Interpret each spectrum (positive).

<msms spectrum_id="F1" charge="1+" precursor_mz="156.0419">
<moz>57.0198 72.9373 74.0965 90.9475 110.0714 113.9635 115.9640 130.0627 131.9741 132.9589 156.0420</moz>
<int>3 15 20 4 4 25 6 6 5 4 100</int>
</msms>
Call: Likely inorganic or metal-containing ion. A better scan would help confirm this. (p = 0.78). Retention time: 56 s.

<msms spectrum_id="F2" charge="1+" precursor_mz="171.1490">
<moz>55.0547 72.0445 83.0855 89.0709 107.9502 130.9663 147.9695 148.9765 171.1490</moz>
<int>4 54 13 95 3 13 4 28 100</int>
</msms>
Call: Likely formula C9H18N2O ([M+H]+, ion C9H19N2O+). (p = 0.89). Retention time: 59 s.
Annotated peaks: 171.1490 precursor; 89.0709 C3H9N2O+ (C6H10 lost); 83.0855 C6H11+ (C3H8N2O lost); 72.0445 C3H6NO+ (C6H13N lost); 55.0547 C4H7+
Ranked candidates for C9H18N2O [M+H]+: 3-Cyclohexyl-1,1-dimethylurea, CN(C)C(=O)NC1CCCCC1 14%; not listed 86%

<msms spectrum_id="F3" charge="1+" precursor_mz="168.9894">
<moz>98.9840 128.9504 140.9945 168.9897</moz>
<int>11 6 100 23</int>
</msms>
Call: Likely formula C3H5O6P ([M+H]+, ion C3H6O6P+). (p = 0.80). Retention time: 59 s.
Annotated peaks: 168.9897 precursor; 140.9945 C2H6O5P+ (CO lost); 98.9840 H4O4P+ (C3H2O2 lost)
Ranked candidates for C3H5O6P [M+H]+: Phosphonopyruvate, O=C(O)C(=O)CP(=O)(O)O 7%; Phosphoenolpyruvate, C=C(OP(=O)(O)O)C(=O)O 5%; 2-[formyloxy(hydroxy)phosphoryl]acetic acid, O=COP(=O)(O)CC(=O)O 3%; not listed 85%

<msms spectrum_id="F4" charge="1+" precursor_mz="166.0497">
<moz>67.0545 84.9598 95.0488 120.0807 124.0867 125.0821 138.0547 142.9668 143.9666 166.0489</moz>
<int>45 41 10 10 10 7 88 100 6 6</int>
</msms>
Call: The ion is C8H8NO3+. A better scan would help confirm this. Retention time: 73 s.

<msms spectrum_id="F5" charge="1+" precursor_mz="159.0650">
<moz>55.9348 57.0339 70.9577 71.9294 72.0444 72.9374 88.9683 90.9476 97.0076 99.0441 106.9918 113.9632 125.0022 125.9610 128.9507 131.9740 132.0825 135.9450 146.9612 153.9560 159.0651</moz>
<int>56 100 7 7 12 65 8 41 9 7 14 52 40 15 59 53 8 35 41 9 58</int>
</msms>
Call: Ion formula probably C7H11O4+. A better scan would help confirm this. Much of the strong signal is not assigned to this ion. Retention time: 63 s.

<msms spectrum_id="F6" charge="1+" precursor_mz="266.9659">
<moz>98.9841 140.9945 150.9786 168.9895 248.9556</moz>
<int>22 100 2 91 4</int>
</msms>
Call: Likely 2,3-Bisphosphoglyceric acid, O=C(O)C(COP(=O)(O)O)OP(=O)(O)O (C3H8O10P2, [M+H]+). (p = 0.77). Retention time: 82 s.
Annotated peaks: 248.9556 C3H7O9P2+ (H2O lost); 168.9895 C3H6O6P+ (H3PO4 lost); 140.9945 C2H6O5P+; 98.9841 H4O4P+
Ranked candidates for C3H8O10P2 [M+H]+: 2,3-Bisphosphoglyceric acid, O=C(O)C(COP(=O)(O)O)OP(=O)(O)O 77%; 1,3-Bisphosphoglyceric acid, O=C(OP(=O)(O)O)C(O)COP(=O)(O)O 9%; (1,2-dihydroxy-3-oxo-3-phosphonooxypropyl)phosphonic acid, O=C(OP(=O)(O)O)C(O)C(O)P(=O)(O)O 3%; not listed 11%

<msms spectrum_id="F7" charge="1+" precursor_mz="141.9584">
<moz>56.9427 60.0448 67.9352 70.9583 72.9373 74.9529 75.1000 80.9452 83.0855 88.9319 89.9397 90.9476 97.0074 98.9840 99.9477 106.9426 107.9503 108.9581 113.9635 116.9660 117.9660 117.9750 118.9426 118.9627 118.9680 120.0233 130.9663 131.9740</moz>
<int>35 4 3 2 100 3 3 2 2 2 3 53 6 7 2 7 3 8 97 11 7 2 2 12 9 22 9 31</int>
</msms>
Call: Likely inorganic or metal-containing ion. (p = 0.80). Retention time: 71 s.

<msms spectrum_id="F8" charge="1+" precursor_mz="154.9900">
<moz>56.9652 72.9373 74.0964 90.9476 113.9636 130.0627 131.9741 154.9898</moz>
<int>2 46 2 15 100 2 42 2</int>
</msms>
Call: Likely inorganic or metal-containing ion. (p = 0.80). Retention time: 64 s.

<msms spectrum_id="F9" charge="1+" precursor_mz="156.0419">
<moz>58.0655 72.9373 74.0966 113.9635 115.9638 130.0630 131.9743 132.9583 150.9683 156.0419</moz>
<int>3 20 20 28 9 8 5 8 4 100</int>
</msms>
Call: Likely inorganic or metal-containing ion. A better scan would help confirm this. (p = 0.78). Retention time: 86 s.

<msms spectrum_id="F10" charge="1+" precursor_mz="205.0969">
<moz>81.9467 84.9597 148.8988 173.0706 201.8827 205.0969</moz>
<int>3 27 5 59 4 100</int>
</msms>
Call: Likely formula C11H12N2O2 ([M+H]+, ion C11H13N2O2+). (p = 0.88). Retention time: 80 s.
Annotated peaks: 205.0969 precursor; 173.0706 C10H9N2O+ (CH4O lost)

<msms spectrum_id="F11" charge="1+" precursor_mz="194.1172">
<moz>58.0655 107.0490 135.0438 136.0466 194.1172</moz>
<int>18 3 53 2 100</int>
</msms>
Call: Tentatively (4-carboxyphenyl)methyl-trimethylazanium, C[N+](C)(C)Cc1ccc(C(=O)O)cc1 (C11H16NO2, [M]+). (p = 0.58). Retention time: 64 s.
Annotated peaks: 194.1172 precursor; 135.0438 C8H7O2+ (C3H9N lost); 107.0490 C7H7O+ (C4H9NO lost); 58.0655 C3H8N+
Ranked candidates for C11H16NO2 [M]+: (4-carboxyphenyl)methyl-trimethylazanium, C[N+](C)(C)Cc1ccc(C(=O)O)cc1 58%; (3-carboxyphenyl)methyl-trimethylazanium, C[N+](C)(C)Cc1cccc(C(=O)O)c1 6%; not listed 36%

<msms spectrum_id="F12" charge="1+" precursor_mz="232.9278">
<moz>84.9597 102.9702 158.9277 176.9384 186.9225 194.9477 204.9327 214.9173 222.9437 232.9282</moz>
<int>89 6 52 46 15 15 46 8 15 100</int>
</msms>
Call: Likely inorganic or metal-containing ion. (p = 0.80). Retention time: 76 s.

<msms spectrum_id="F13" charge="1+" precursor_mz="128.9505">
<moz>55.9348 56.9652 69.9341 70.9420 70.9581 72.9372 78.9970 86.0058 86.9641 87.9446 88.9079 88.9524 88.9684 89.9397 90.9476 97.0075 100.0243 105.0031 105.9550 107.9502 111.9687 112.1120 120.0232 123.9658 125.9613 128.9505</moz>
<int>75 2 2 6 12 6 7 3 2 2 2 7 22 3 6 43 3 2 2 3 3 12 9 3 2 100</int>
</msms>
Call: Likely inorganic or metal-containing ion. (p = 0.80). Retention time: 59 s.

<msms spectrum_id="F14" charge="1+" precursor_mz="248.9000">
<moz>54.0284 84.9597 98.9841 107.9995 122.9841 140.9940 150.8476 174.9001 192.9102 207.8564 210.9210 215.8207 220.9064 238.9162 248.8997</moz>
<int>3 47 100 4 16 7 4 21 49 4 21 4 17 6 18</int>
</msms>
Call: Likely inorganic or metal-containing ion. (p = 0.80). Retention time: 54 s.

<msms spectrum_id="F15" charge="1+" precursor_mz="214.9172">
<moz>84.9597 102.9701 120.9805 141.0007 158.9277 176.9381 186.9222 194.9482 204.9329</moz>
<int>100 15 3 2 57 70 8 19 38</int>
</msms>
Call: Likely inorganic or metal-containing ion. (p = 0.80). Retention time: 68 s.

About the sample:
Organism: Mus musculus
Mass spectrometer: Q Exactive
Preparation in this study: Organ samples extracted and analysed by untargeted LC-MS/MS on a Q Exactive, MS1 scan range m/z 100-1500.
Sample: material: blood; sex: female
Title: ABX 3D Mouse Plates 22-28
